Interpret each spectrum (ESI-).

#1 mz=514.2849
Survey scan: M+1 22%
strong (>30%): 124.007 [C2H6NO3S-] 514.284 [C26H44NO7S- precursor]
medium (5-30%): 74.024 [C2H4NO2-] 103.040 [C4H7O3-] 113.024 [C5H5O3-] 166.017 [C4H8NO4S-]
weak (<5%): 59.013 [C2H3O2-] 61.988 85.029 [C4H5O2-] 95.014 [C5H3O2-] 96.960 [HO4S-] 98.956 116.928 229.069 [C14H13OS-] 333.193 427.405 432.312 434.318
Annotation: Tentative composition C26H44NO7S-. Retention time: 5.7 min. Energy setting: 35.

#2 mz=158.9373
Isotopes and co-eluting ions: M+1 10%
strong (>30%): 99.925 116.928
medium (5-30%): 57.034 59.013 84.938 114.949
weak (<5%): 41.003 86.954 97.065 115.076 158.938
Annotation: Likely inorganic or metal-containing ion. Retention time: 5.5 min. Energy setting: 35.

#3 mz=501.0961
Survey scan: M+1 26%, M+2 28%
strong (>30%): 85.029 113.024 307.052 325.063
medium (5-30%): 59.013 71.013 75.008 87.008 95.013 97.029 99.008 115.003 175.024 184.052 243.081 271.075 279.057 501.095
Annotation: Tentative formulas, best first: C24H22O10P- (score 0.37, explains 100%); C25H22ClO9- (score 0.24, explains 100%). Precursor loses C6H8O6 to 325.063. By mass alone: 115.003 C4H3O4-, 113.024 C5H5O3-, 99.008 C4H3O3-, 97.029 C5H5O2-, 95.013 C5H3O2-, 87.008 C3H3O3-, 85.029 C4H5O2-, 75.008 C2H3O3-, 71.013 C3H3O2-, 59.013 C2H3O2-. Commonly read as 113.024 (hexuronic acid or hexose fragment), though other structures fit. Retention time: 5.8 min. Energy setting: 35.

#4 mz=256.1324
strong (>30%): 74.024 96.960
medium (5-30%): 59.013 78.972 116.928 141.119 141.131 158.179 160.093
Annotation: By mass alone: 74.024 C2H4NO2-, 59.013 C2H3O2-. Commonly read as 74.024 (glycinate), though other structures fit. The spectrum may be mixed. Retention time: 5.8 min. Energy setting: 35.

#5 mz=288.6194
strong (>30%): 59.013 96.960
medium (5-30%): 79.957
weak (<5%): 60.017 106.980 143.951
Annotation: Likely multiply charged ion. Another ion of the same compound would help confirm this. The spectrum may be mixed. Retention time: 5.8 min. Energy setting: 35.

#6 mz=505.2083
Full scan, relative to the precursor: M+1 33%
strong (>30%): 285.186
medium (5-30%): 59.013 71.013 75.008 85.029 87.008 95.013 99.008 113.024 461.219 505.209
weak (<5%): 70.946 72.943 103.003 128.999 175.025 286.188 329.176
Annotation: Likely formula C26H34O10 ([M-H]-, ion C26H33O10-). Retention time: 5.9 min. Energy setting: 35.

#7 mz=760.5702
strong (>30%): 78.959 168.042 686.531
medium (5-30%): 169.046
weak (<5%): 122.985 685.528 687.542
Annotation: Likely the lipid SM 34:2;O2 (C39H77N2O6P, [M+CH3COO]-). What was isolated is the M+1 isotope of that ion. Retention time: 5.3 min. Energy setting: 35.

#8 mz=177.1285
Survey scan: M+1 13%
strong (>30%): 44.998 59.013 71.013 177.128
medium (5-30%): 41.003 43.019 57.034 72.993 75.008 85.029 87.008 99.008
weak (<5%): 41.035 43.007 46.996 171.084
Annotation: Ion formula C12H17O-; adduct and structure open. May be an in-source fragment. Much of the strong signal is not assigned to this ion. Retention time: 5.2 min. Energy setting: 35.

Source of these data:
Sample origin: Homo sapiens
Acquired on: Thermo Orbitrap Fusion Lumos Tribrid
Sample: method: HILIC negative; clinical group: leukemia, long-term responder to CD19 CAR T therapy; treatment: CD19 CAR T cell therapy; material: bone marrow serum; time: day 28 after CAR T infusion; sample source: Bone marrow serum
Data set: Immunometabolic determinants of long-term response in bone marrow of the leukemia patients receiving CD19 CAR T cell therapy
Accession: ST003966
